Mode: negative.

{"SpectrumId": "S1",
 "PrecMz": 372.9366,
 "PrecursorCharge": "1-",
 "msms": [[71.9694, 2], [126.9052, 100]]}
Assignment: Likely inorganic or metal-containing ion. tR 59.3 min. Energy setting: 37.

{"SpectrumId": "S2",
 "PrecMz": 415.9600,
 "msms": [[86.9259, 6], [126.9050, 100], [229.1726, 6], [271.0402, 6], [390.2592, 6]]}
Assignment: Likely inorganic or metal-containing ion. tR 58.1 min. Energy setting: 37.

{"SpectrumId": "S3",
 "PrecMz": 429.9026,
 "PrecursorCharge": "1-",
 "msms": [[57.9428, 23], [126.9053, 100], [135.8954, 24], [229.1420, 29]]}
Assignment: Likely inorganic or metal-containing ion. tR 59.4 min. Energy setting: 37.

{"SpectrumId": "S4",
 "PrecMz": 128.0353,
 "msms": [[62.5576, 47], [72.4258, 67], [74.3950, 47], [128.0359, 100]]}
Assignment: Best ion formula, uncertain: C5H6NO3-. A better scan would help confirm this. Much of the strong signal is not assigned to this ion. tR 58.6 min. Energy setting: 37.

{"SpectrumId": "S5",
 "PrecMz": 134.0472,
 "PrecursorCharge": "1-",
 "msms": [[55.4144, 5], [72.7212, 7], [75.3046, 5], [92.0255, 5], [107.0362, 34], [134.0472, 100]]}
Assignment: Ion formula C5H4N5-; adduct and structure open. tR 58.6 min. Energy setting: 37.
Peaks:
- 92.0255: C4H2N3- (CH2N2 lost)
- 107.0362: C4H3N4- (HCN lost)
- 134.0472: C5H4N5- precursor

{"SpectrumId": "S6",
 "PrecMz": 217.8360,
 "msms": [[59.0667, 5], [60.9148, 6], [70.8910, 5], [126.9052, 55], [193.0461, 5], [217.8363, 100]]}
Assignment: Likely inorganic or metal-containing ion. tR 58.9 min. Energy setting: 37.

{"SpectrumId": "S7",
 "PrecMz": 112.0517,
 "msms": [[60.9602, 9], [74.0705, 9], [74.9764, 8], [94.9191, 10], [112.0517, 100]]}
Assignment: Ion formula C4H6N3O-; adduct and structure open. tR 59.1 min. Energy setting: 37.

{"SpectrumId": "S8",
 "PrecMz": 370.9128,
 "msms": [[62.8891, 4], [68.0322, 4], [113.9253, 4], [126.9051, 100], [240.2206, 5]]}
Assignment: Likely inorganic or metal-containing ion. tR 58.0 min. Energy setting: 37.

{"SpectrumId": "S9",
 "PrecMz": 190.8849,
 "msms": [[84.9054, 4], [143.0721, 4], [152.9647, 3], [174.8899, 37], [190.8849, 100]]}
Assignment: Likely inorganic or metal-containing ion. tR 58.9 min. Energy setting: 37.

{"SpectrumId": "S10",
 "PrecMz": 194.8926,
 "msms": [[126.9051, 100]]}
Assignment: Likely inorganic or metal-containing ion. tR 59.3 min. Energy setting: 37.

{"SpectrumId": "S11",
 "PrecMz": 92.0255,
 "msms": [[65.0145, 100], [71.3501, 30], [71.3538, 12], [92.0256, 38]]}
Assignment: Likely formula C4H3N3 ([M-H]-, ion C4H2N3-). A better scan would help confirm this. tR 58.8 min. Energy setting: 37.
Candidates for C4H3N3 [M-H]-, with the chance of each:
- 0.12 2-(aminomethylidene)propanedinitrile, N#CC(C#N)=CN
- 0.06 1H-imidazole-5-carbonitrile, N#Cc1cnc[nH]1
- 0.04 2-cyanoethenylcyanamide, N#CC=CNC#N
- 0.03 1H-pyrazole-4-carbonitrile, N#Cc1cn[nH]c1
- 0.03 1H-imidazole-2-carbonitrile, N#Cc1ncc[nH]1
- 0.72 something else
Peaks:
- 65.0145: C3HN2- (HCN lost)
- 92.0256: C4H2N3- precursor

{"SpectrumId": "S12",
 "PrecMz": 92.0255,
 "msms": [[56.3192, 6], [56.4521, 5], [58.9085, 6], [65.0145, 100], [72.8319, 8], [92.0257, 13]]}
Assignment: Likely formula C4H3N3 ([M-H]-, ion C4H2N3-). Class: Organonitrogen compounds. A better scan would help confirm this. tR 59.3 min. Energy setting: 37.
Candidates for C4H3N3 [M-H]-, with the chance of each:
- 0.43 2-(aminomethylidene)propanedinitrile, N#CC(C#N)=CN
- 0.04 2-aminobut-2-enedinitrile, N#CC=C(N)C#N
- 0.03 1H-pyrazole-4-carbonitrile, N#Cc1cn[nH]c1
- 0.50 something else
Peaks:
- 65.0145: C3HN2- (HCN lost)
- 92.0257: C4H2N3- precursor

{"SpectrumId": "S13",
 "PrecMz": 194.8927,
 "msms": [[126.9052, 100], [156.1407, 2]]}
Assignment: Likely inorganic or metal-containing ion. tR 58.9 min. Energy setting: 37.

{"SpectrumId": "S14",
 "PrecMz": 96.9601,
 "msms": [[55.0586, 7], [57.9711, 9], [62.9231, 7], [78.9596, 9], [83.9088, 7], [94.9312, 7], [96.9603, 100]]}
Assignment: Likely inorganic or metal-containing ion. tR 59.9 min. Energy setting: 37.

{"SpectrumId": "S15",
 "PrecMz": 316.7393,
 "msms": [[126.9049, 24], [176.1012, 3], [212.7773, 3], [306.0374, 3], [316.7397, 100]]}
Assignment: Likely inorganic or metal-containing ion. tR 59.4 min. Energy setting: 37.

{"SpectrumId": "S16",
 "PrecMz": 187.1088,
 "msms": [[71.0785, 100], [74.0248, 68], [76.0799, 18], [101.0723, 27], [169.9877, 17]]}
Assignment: Likely formula C8H16N2O3 ([M-H]-, ion C8H15N2O3-). Much of the strong signal is not assigned to this ion. tR 58.3 min. Energy setting: 37.

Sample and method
Organism: Mus musculus
MS platform: Thermo Q Exactive Plus Orbitrap
Treatment: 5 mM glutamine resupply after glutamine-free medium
Genotype: wild type
Time: 60 min after glutamine
Material: primary hepatocytes
Sample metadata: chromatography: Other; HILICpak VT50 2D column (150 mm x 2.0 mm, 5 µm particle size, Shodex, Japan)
Dataset: GLS2KO vs WT mouse hepatocytes
